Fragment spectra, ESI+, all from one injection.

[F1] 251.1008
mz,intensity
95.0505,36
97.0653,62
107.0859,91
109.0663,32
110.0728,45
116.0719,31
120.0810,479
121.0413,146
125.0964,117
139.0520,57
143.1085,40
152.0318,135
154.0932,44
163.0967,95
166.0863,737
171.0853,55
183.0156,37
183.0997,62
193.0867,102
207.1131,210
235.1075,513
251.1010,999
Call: By mass alone: 120.0810 C8H10N+, 97.0653 C6H9O+. No confident formula. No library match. RT 57 s.

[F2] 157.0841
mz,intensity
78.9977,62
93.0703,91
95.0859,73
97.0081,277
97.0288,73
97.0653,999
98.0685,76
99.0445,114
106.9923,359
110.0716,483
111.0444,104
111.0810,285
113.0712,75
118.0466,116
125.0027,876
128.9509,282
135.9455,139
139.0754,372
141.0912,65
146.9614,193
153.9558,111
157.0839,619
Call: Best ion formula, uncertain: C6H14NaO3+. This spectrum alone may not be enough to confirm it. RT 54 s.

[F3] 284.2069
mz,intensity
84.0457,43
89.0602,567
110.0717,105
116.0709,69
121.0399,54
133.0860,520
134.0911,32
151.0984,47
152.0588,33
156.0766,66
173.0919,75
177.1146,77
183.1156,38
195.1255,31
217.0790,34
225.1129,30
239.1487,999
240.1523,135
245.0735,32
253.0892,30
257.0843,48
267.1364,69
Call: Best ion formula, uncertain: C12H30NO6+. This spectrum alone may not be enough to confirm it. Confidence 0.67. RT 52 s.
Peak assignments: 239.1487 C10H23O6+ loss of C2H7N | 133.0860 C6H13O3+ | 89.0602 C4H9O2+

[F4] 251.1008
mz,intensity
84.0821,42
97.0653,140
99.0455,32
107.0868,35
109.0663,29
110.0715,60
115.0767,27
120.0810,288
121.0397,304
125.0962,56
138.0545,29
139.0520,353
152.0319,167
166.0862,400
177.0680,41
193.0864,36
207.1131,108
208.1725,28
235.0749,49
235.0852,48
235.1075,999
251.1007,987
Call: Ion formula C10H16N2NaO4+; adduct and structure open. This ion alone may not settle the call. Confidence 0.91. RT 51 s.
Peak assignments: 251.1007 C10H16N2NaO4+ (precursor) | 166.0862 C9H12NO2+ loss of CH4NNaO2 | 152.0319 C5H7NNaO3+ loss of C5H9NO | 121.0397 C6H5N2O+ | 120.0810 C8H10N+ | 97.0653 C6H9O+

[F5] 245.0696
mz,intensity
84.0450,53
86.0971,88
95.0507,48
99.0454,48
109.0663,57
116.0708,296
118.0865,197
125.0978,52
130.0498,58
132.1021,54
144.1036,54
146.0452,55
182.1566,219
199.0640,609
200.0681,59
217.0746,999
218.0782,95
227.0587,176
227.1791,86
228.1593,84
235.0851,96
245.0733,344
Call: Likely metal adduct ion. This scan alone may not settle the call. Confidence 0.83. RT 54 s.

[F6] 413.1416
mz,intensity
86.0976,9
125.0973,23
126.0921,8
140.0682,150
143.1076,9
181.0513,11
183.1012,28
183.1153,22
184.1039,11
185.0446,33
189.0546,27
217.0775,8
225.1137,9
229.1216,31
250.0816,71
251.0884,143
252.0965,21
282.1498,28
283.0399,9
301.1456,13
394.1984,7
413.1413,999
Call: C17H26NaO10+; most likely C17H26O10 as [M+Na]+. No structure assigned. Confidence 0.94. RT 56 s.
Ranked candidates for C17H26O10 [M+Na]+: 48% COc1cc(CC(O)CO)cc(OC)c1OC1OC(CO)C(O)C(O)C1O | 52% something else
Peak assignments: 413.1413 C17H26NaO10+ (precursor) | 251.0884 C11H16NaO5+ | 250.0816 C11H15NaO5+• | 229.1216 C15H17O2+ | 189.0546 C11H9O3+ | 185.0446 C8H9O5+ | 183.1012 C10H15O3+ | 143.1076 C8H15O2+

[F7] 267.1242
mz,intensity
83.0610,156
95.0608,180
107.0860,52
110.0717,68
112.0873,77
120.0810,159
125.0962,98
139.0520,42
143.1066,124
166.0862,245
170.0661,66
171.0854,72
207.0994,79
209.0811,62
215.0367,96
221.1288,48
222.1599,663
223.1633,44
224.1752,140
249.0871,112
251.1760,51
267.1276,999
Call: By mass alone: 120.0810 C8H10N+, 107.0860 C8H11+, 95.0608 C5H7N2+, 83.0610 C4H7N2+. No confident formula. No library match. RT 57 s.

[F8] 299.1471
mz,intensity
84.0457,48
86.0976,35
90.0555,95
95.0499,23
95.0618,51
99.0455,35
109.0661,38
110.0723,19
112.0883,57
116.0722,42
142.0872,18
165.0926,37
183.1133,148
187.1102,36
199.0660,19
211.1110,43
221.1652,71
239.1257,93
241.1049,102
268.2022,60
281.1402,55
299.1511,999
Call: Precursor loses C2H4O2 to 239.1257. By mass alone: 142.0872 C7H12NO2+, 95.0499 C6H7O+, 90.0555 C3H8NO2+. No confident formula. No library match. RT 57 s.

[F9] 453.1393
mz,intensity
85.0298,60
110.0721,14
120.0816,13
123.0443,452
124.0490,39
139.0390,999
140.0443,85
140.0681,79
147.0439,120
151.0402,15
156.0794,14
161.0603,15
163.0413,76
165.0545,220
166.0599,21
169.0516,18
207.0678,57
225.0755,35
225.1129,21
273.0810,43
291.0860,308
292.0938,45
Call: [M+H]+ of C21H24O11; a weak lead is Catechin 7-O-glucopyranoside, OCC1OC(Oc2cc(O)c3c(c2)OC(c2ccc(O)c(O)c2)C(O)C3)C(O)C(O)C1O or something close to it. Class: Flavonoids. Confidence 0.50. RT 54 s.
Ranked candidates for C21H24O11 [M+H]+: 50% Catechin 7-O-glucopyranoside, OCC1OC(Oc2cc(O)c3c(c2)OC(c2ccc(O)c(O)c2)C(O)C3)C(O)C(O)C1O | 17% Catechin-5-O-glucoside, OCC1OC(Oc2cc(O)cc3c2CC(O)C(c2ccc(O)c(O)c2)O3)C(O)C(O)C1O | 7% Catechin 4'-O-glucopyranoside, OCC1OC(Oc2ccc(C3Oc4cc(O)cc(O)c4CC3O)cc2O)C(O)C(O)C1O | 5% Catechin 3'-glucoside, OCC1OC(Oc2cc(C3Oc4cc(O)cc(O)c4CC3O)ccc2O)C(O)C(O)C1O | 21% something else
Peak assignments: 291.0860 C15H15O6+ | 273.0810 C8H17O10+ | 165.0545 C9H9O3+ | 147.0439 C9H7O2+ | 139.0390 C7H7O3+ | 123.0443 C7H7O2+

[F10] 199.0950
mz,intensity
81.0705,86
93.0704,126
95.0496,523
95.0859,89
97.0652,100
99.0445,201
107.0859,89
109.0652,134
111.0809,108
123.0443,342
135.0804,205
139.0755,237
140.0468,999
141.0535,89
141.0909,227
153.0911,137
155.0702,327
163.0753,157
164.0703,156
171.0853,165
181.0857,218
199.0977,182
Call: Precursor loses H2O to 181.0857, 2 H2O to 163.0753. By mass alone: 123.0443 C7H7O2+, 111.0809 C7H11O+, 109.0652 C7H9O+, 107.0859 C8H11+, 99.0445 C5H7O2+, 97.0652 C6H9O+, 95.0859 C7H11+, 95.0496 C6H7O+, 93.0704 C7H9+. No confident formula. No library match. RT 56 s.

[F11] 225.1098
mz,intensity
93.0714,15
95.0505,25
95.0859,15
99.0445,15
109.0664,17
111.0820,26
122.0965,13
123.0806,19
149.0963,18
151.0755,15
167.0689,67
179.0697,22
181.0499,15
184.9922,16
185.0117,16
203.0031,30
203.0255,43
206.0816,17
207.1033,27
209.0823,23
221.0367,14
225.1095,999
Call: By mass alone: 122.0965 C8H12N+, 99.0445 C5H7O2+, 95.0859 C7H11+. No confident formula. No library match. RT 52 s.

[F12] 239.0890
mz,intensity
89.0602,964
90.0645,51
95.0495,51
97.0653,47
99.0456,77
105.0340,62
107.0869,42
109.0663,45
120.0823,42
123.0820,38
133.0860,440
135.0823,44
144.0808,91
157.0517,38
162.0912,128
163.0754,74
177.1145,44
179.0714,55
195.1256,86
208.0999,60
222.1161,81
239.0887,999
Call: C10H16NaO5+; most likely C10H16O5 as [M+Na]+. No structure assigned. This scan alone may not settle the call. Confidence 0.73. RT 51 s.
Peak assignments: 239.0887 C10H16NaO5+ (precursor) | 179.0714 C10H11O3+ loss of H5NaO2 | 163.0754 C10H11O2+ loss of H5NaO3 | 133.0860 C6H13O3+ | 105.0340 C7H5O+ | 97.0653 C6H9O+ | 95.0495 C6H7O+ | 89.0602 C4H9O2+

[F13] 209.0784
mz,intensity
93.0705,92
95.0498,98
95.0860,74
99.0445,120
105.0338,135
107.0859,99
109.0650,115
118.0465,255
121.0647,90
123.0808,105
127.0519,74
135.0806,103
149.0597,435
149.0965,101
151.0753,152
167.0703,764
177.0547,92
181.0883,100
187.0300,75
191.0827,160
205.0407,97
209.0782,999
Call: C9H14NaO4+; most likely C9H14O4 as [M+Na]+. No structure assigned. This ion alone may not settle the call. Confidence 0.89. RT 57 s.
Peak assignments: 209.0782 C9H14NaO4+ (precursor) | 167.0703 C9H11O3+ loss of H3NaO | 151.0753 C9H11O2+ loss of H3NaO2 | 149.0597 C9H9O2+ loss of H5NaO2 | 135.0806 C9H11O+ loss of H3NaO3 | 121.0647 C8H9O+ loss of CH5NaO3 | 109.0650 C7H9O+ | 107.0859 C8H11+ | 105.0338 C7H5O+ | 99.0445 C5H7O2+ | 95.0860 C7H11+ | 95.0498 C6H7O+ | 93.0705 C7H9+

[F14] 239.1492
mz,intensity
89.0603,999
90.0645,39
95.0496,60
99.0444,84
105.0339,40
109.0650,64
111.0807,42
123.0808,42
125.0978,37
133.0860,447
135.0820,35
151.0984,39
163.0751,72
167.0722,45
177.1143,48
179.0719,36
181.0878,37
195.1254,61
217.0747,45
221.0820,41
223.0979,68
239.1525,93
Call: C10H23O6+; most likely C10H22O6 as [M+H]+. No structure assigned. Confidence 0.89. RT 56 s.
Ranked candidates for C10H22O6 [M+H]+: 43% pentaethylene glycol, OCCOCCOCCOCCOCCO | 57% something else
Peak assignments: 133.0860 C6H13O3+ | 111.0807 C7H11O+ | 109.0650 C7H9O+ | 105.0339 C7H5O+ | 99.0444 C5H7O2+ | 95.0496 C6H7O+ | 89.0603 C4H9O2+

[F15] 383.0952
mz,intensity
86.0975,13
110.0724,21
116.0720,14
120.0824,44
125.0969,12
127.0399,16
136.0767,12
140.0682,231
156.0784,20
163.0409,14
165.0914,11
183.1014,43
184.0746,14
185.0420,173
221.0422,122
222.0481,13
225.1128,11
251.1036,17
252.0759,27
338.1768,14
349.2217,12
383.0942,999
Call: Precursor loses C6H10O5 to 221.0422. By mass alone: 136.0767 C8H10NO+, 127.0399 C6H7O3+. No confident formula. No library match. RT 55 s.

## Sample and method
Sample origin: Homo sapiens
Instrument: Q Exactive
Run details: material: skin swab
Data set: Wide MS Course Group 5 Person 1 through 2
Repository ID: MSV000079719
